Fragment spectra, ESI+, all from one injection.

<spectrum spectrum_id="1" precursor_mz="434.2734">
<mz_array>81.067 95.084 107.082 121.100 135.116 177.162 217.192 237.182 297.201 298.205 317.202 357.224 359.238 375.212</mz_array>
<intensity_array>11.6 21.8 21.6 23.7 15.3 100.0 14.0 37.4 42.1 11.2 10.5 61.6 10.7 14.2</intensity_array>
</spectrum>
Composition C21H40NO8+; not identified further. This scan alone may not settle the call. Observed at 346 s.

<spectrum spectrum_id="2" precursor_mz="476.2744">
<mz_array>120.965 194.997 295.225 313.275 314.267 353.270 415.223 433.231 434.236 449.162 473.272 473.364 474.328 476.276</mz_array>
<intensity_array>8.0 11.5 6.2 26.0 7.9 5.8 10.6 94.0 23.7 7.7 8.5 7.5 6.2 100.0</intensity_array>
<ion>"" "" "" "" "C18H36NO3+ (C3H8NaO4P lost)" "" "C19H37NaO6P+ (C2H7NO lost)" "C19H39NaO7P+ (C2H5N lost)" "" "" "" "" "" "precursor"</ion>
</spectrum>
Tentatively the lipid LPE 16:0 (C21H44NO7P, [M+Na]+). Estimated probability 0.52. Observed at 350 s.

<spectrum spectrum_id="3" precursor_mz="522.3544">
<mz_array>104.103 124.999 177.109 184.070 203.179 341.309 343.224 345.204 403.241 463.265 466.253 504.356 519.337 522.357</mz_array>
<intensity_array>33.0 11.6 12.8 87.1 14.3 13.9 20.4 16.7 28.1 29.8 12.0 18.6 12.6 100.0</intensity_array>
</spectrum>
Composition C26H53NO7P+; not identified further. Observed at 362 s.

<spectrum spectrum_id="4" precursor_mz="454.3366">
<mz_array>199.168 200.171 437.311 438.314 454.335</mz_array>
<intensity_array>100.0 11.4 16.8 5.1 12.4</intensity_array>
<ion>"C12H23O2+" "" "C22H45O8+ (NH3 lost)" "" "precursor"</ion>
</spectrum>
[M+NH4]+ of C22H44O8, probably CCCCCCCCCC(=O)OCCOCCOCCOCCOCCOCCO. Likely class: Fatty Acyls. Estimated probability 0.77. Observed at 337 s.
Structure candidates for C22H44O8 [M+NH4]+, most likely first: CCCCCCCCCC(=O)OCCOCCOCCOCCOCCOCCO (0.77) | something else (0.23)

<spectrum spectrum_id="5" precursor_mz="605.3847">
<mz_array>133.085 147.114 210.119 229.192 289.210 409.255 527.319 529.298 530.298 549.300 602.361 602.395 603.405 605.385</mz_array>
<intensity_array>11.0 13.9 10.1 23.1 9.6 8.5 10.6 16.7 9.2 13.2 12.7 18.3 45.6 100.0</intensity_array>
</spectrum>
Best ion formula, uncertain: C29H58NaO11+. Another ion of the same compound would help confirm this. Observed at 358 s.

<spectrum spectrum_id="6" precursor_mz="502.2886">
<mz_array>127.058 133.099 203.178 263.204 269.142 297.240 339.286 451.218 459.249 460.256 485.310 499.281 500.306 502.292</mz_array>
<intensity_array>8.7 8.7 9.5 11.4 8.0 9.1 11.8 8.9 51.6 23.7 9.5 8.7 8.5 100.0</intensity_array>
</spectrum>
Composition C23H46NNaO7P+; not identified further. This scan alone may not settle the call. Observed at 359 s.

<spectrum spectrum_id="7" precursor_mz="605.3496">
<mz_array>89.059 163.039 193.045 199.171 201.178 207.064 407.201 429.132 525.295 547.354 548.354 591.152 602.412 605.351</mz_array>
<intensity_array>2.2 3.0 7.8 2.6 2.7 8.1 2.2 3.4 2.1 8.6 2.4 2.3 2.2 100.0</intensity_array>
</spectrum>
Composition C28H54NaO12+; not identified further. This scan alone may not settle the call. Observed at 343 s.

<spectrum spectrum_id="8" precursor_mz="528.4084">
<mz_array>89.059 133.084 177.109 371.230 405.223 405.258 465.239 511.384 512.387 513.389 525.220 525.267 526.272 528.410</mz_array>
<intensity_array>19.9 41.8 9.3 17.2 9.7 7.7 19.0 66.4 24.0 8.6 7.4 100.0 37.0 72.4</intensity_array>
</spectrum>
Best ion formula, uncertain: C26H58NO9+. This scan alone may not settle the call. Observed at 358 s.

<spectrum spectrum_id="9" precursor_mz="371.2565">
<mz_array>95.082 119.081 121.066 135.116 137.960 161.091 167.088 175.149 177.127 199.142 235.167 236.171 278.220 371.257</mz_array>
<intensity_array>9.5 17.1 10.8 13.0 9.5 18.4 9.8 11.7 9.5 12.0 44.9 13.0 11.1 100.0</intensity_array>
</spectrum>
Composition C24H35O3+; not identified further. This scan alone may not settle the call. Observed at 351 s.

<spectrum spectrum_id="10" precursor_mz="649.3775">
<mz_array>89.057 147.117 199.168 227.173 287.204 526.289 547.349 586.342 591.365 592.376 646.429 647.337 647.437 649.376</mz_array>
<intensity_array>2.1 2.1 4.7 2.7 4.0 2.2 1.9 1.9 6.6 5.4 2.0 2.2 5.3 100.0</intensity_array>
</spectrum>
Best ion formula, uncertain: C32H57O13+. This scan alone may not settle the call. Observed at 343 s.

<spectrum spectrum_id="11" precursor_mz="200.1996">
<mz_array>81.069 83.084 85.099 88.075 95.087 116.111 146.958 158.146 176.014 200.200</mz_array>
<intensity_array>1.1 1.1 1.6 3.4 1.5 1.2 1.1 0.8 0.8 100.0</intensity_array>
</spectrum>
Composition C12H26NO+; not identified further. This scan alone may not settle the call. Observed at 337 s.

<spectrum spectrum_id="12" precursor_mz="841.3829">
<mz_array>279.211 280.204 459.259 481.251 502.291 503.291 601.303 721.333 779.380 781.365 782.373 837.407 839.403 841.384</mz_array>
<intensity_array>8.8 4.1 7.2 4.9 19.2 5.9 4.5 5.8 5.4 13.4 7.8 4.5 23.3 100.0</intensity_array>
<ion>"C21H27+" "" "" "" "" "" "" "" "" "" "" "" "" "precursor"</ion>
</spectrum>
Best ion formula, uncertain: C41H54N8NaO10+. This scan alone may not settle the call. Estimated probability 0.76. Observed at 362 s.

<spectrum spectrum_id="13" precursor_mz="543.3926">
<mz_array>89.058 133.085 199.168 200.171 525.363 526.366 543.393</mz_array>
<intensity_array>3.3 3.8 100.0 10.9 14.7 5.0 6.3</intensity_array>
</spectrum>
Tentative formulas, best first: C31H51N4O4+, score 0.10. Observed at 339 s.

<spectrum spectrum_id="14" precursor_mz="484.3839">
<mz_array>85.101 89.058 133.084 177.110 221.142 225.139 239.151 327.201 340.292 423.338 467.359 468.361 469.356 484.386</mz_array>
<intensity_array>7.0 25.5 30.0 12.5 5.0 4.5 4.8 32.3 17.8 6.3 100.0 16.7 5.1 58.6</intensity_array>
<ion>"C6H13+" "" "" "" "" "" "" "C14H31O8+ (C10H23N lost)" "" "" "C24H51O8+ (NH3 lost)" "" "" "precursor"</ion>
</spectrum>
Best ion formula, uncertain: C24H54NO8+. This scan alone may not settle the call. Estimated probability 0.68. Observed at 356 s.
Structure candidates for C24H50O8 [M+NH4]+, most likely first: CCCCCCCCCCOCCOCCOCCOCCOCCOCCOCCO (0.24) | something else (0.76)

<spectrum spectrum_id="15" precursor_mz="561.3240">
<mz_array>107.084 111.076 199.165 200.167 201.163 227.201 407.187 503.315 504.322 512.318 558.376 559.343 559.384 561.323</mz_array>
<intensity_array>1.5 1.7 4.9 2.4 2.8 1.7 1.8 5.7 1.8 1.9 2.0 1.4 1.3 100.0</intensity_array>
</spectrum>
Composition C26H50NaO11+; not identified further. This scan alone may not settle the call. Observed at 343 s.

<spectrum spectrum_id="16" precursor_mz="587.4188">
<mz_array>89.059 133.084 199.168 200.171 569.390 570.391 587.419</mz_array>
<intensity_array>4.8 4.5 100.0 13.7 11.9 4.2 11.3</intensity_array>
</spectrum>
Tentative formulas, best first: C33H55N4O5+, score 0.11. Observed at 340 s.

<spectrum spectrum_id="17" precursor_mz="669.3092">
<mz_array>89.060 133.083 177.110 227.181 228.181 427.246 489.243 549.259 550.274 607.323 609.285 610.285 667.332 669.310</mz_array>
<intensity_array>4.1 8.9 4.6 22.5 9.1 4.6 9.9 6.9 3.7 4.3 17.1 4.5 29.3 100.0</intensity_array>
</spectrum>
Best ion formula, uncertain: C31H50NaO14+. This scan alone may not settle the call. Observed at 347 s.

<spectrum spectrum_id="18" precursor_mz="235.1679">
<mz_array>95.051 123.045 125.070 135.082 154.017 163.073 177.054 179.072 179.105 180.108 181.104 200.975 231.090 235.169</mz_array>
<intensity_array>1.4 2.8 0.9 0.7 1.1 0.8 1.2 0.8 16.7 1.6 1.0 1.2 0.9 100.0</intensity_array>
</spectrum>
Composition C15H23O2+; not identified further. This scan alone may not settle the call. Observed at 356 s.

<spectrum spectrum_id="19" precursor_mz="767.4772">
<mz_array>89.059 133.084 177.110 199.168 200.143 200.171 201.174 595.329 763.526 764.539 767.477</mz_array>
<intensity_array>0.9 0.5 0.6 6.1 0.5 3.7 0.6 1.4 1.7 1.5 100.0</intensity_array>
<ion>"C4H9O2+" "" "" "C12H23O2+" "" "" "" "C26H52NaO13+ (C10H20O2 lost)" "" "" "precursor"</ion>
</spectrum>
[M+Na]+ of C36H72O15; best candidate, uncertain: CCCCCCCCCC(=O)OCCOCCOCCOCCOCCOCCOCCOCCOCCOCCOCCOCCOCCO. Estimated probability 0.59. Observed at 339 s.
Structure candidates for C36H72O15 [M+Na]+, most likely first: CCCCCCCCCC(=O)OCCOCCOCCOCCOCCOCCOCCOCCOCCOCCOCCOCCOCCO (0.59) | something else (0.41)

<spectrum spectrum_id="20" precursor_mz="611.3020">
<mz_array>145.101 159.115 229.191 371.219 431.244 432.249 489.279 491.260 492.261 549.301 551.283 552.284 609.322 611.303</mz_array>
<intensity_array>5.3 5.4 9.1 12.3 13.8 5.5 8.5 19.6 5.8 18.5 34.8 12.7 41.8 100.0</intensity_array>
<ion>"C11H13+" "C12H15+" "" "C21H32NaO4+" "" "" "C26H42NaO7+ (C3H6O5 lost)" "" "" "C28H46NaO9+ (CH2O3 lost)" "" "" "" "precursor"</ion>
</spectrum>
Best ion formula, uncertain: C29H48NaO12+. This scan alone may not settle the call. Estimated probability 0.88. Observed at 358 s.

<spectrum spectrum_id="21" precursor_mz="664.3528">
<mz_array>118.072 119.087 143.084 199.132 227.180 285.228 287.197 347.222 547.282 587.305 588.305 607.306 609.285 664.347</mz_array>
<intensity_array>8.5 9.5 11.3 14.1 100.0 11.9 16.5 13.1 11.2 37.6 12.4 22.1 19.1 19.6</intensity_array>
<ion>"" "" "" "C11H19O3+" "C17H23+" "" "" "C21H31O4+" "" "C29H47O12+ (C2H7NO2 lost)" "" "" "" "precursor"</ion>
</spectrum>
Best ion formula, uncertain: C31H54NO14+. Another ion of the same compound would help confirm this. Estimated probability 0.77. Observed at 348 s.

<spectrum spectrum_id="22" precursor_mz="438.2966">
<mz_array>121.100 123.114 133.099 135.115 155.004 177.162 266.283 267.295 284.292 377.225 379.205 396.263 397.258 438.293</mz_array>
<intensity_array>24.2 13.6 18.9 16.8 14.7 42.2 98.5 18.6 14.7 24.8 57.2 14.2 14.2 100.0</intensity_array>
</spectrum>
By mass alone: 121.100 C9H13+. Observed at 361 s.

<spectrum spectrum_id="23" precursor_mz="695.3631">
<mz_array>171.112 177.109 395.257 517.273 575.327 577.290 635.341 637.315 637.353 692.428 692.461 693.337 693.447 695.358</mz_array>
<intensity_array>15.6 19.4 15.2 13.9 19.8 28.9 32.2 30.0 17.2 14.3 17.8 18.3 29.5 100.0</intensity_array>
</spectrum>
Best ion formula, uncertain: C36H55O13+. This scan alone may not settle the call. Observed at 363 s.

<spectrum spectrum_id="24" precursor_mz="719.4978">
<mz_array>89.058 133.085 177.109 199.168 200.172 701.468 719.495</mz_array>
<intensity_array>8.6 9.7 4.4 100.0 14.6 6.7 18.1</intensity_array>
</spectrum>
[M+NH4]+ of C34H68O14; best candidate, uncertain: CCCCCCCCCC(=O)OCCOCCOCCOCCOCCOCCOCCOCCOCCOCCOCCOCCO. The selected precursor is its M+1 isotope peak. Estimated probability 0.51. Observed at 342 s.

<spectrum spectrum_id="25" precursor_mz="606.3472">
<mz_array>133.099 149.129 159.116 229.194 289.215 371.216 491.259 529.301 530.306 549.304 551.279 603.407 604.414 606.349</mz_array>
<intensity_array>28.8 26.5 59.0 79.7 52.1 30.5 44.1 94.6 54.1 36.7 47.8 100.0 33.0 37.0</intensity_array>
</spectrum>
Best ion formula, uncertain: C29H52NO12+. Another ion of the same compound would help confirm this. Observed at 361 s.

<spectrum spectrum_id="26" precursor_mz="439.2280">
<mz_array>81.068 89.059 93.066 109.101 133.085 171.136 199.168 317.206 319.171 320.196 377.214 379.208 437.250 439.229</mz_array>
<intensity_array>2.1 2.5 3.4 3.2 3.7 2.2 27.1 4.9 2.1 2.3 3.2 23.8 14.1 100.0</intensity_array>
<ion>"" "C4H9O2+" "" "C8H13+" "C6H13O3+" "" "C12H23O2+" "C18H30NaO3+ (C3H6O5 lost)" "C13H28NaO7+ (C8H8O lost)" "" "" "C19H32NaO6+ (C2H4O2 lost)" "" "precursor"</ion>
</spectrum>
Composition C21H36NaO8+; not identified further. This scan alone may not settle the call. Estimated probability 0.91. Observed at 344 s.

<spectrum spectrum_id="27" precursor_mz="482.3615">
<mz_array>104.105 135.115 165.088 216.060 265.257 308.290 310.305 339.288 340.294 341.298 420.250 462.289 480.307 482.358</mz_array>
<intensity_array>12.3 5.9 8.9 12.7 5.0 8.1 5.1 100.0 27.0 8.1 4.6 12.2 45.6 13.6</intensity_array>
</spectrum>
Best ion formula, uncertain: C24H53NO6P+. This scan alone may not settle the call. Observed at 363 s.

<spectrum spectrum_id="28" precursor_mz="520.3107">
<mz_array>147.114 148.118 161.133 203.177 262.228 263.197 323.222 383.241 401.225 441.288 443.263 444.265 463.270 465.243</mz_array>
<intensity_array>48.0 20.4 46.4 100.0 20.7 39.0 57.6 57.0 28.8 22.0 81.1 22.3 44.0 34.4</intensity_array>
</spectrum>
Composition C25H46NO10+; not identified further. This scan alone may not settle the call. Observed at 351 s.

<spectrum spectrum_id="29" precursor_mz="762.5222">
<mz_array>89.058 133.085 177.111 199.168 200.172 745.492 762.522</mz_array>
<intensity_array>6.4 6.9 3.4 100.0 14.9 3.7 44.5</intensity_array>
<ion>"" "C6H13O3+" "" "C12H23O2+" "" "" "precursor"</ion>
</spectrum>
[M+NH4]+ of C36H72O15, probably CCCCCCCCCC(=O)OCCOCCOCCOCCOCCOCCOCCOCCOCCOCCOCCOCCOCCO. Estimated probability 0.73. Observed at 342 s.
Structure candidates for C36H72O15 [M+NH4]+, most likely first: CCCCCCCCCC(=O)OCCOCCOCCOCCOCCOCCOCCOCCOCCOCCOCCOCCOCCO (0.73) | something else (0.27)

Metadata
Source: Homo sapiens
Acquired on: maXis
Study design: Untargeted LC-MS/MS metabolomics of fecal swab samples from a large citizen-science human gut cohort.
Material: feces
Clinical group: unhealthy (not otherwise specified)
Extract: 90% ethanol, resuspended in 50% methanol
Dataset: AmericanGut3K dataset
